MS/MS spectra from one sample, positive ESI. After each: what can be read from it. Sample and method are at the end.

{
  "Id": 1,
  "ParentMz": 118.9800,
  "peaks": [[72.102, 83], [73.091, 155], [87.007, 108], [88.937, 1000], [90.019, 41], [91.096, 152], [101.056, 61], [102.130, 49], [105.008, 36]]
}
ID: Likely inorganic or metal-containing ion. This scan alone may not settle the call. Estimated probability 0.78. It comes off at 9.2 min.

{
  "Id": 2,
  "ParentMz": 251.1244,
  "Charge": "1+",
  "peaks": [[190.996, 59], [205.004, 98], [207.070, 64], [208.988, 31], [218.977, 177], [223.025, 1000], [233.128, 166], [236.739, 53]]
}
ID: Ion formula probably C12H20NaO4+. This ion alone may not settle the call. Much of the strong signal is not assigned to this ion. It comes off at 9.2 min.

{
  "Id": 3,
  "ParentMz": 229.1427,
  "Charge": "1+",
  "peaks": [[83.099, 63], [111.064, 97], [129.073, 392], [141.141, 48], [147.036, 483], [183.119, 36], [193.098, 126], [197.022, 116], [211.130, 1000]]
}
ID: Ion formula probably C12H21O4+. This scan alone may not settle the call. Much of the strong signal is not assigned to this ion. It comes off at 9.2 min.

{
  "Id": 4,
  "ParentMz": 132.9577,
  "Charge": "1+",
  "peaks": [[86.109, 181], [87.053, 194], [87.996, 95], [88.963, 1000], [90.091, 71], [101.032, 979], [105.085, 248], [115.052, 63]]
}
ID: Likely inorganic or metal-containing ion. This scan alone may not settle the call. Estimated probability 0.76. It comes off at 9.2 min.

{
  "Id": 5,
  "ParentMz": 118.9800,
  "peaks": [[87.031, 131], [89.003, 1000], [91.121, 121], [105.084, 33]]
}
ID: Likely inorganic or metal-containing ion. This scan alone may not settle the call. Estimated probability 0.78. It comes off at 9.2 min.

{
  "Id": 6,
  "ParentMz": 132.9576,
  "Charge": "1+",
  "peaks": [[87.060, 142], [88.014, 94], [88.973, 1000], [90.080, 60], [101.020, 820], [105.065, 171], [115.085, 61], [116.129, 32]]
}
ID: Likely inorganic or metal-containing ion. This scan alone may not settle the call. Estimated probability 0.74. It comes off at 9.2 min.

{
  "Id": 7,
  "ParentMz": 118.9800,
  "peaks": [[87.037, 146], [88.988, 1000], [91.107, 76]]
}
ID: Likely inorganic or metal-containing ion. This scan alone may not settle the call. Estimated probability 0.78. It comes off at 9.2 min.

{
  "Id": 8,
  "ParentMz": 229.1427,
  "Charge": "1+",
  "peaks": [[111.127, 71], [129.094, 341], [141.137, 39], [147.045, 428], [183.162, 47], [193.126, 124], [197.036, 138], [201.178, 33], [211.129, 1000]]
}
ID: Ion formula probably C12H21O4+. This scan alone may not settle the call. Much of the strong signal is not assigned to this ion. It comes off at 9.2 min.

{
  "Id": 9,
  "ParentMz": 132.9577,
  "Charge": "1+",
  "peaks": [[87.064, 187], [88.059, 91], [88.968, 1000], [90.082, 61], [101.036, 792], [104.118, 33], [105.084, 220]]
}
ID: Likely inorganic or metal-containing ion. This scan alone may not settle the call. Estimated probability 0.78. It comes off at 9.2 min.

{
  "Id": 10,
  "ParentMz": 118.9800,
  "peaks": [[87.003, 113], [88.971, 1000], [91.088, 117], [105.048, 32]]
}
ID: Likely inorganic or metal-containing ion. This scan alone may not settle the call. Estimated probability 0.78. It comes off at 9.2 min.

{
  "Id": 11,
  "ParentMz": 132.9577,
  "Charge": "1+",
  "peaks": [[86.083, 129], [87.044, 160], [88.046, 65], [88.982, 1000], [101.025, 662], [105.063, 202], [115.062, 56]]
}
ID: Likely inorganic or metal-containing ion. This scan alone may not settle the call. Estimated probability 0.70. It comes off at 9.2 min.

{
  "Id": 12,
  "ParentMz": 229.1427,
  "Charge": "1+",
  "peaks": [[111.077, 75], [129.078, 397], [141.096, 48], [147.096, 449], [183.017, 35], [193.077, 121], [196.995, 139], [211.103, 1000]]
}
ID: Composition C12H21O4+; not identified further. This scan alone may not settle the call. Much of the strong signal is not assigned to this ion. It comes off at 9.2 min.

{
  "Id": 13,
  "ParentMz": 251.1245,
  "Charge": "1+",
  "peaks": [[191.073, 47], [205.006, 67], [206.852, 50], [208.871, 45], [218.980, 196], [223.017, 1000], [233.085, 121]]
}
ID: Ion formula probably C12H20NaO4+. This ion alone may not settle the call. Much of the strong signal is not assigned to this ion. It comes off at 9.2 min.

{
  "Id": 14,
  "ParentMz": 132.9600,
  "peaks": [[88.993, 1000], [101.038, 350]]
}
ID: Likely inorganic or metal-containing ion. This scan alone may not settle the call. Estimated probability 0.78. It comes off at 9.3 min.

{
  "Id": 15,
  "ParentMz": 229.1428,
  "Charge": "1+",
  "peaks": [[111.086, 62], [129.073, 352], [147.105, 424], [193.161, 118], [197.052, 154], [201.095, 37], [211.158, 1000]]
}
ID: Composition C12H21O4+; not identified further. This scan alone may not settle the call. Much of the strong signal is not assigned to this ion. It comes off at 9.3 min.

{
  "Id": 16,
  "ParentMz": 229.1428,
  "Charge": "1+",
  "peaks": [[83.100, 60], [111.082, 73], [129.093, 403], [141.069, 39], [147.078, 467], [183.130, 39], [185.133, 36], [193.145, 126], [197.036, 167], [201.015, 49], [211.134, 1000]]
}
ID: Ion formula probably C12H21O4+. This scan alone may not settle the call. Much of the strong signal is not assigned to this ion. It comes off at 9.3 min.

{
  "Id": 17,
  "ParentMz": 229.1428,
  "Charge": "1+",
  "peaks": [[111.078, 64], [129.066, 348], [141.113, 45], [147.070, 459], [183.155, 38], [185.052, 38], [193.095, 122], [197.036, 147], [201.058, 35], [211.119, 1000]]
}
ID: Ion formula probably C12H21O4+. This scan alone may not settle the call. Much of the strong signal is not assigned to this ion. It comes off at 9.3 min.

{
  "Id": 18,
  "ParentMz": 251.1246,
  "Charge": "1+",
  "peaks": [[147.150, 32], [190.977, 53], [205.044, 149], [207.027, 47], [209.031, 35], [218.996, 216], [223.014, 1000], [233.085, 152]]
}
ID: Ion formula probably C12H20NaO4+. This ion alone may not settle the call. Much of the strong signal is not assigned to this ion. It comes off at 9.3 min.

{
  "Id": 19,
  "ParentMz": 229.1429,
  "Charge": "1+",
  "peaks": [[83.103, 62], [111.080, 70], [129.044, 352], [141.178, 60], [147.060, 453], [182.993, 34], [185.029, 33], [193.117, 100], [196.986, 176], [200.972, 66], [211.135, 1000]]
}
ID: Ion formula probably C12H21O4+. This scan alone may not settle the call. Estimated probability 0.84. It comes off at 9.3 min.
Fragment ions: m/z 111.080 C7H11O+; m/z 211.135 C12H19O3+ loss of H2O

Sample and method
Source: Homo sapiens
MS platform: LTQ Orbitrap Velos (Thermo Scientific)
Material: maternal plasma
Dataset: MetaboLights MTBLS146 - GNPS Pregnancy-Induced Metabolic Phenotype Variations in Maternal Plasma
Tags: Homo sapiens
MassIVE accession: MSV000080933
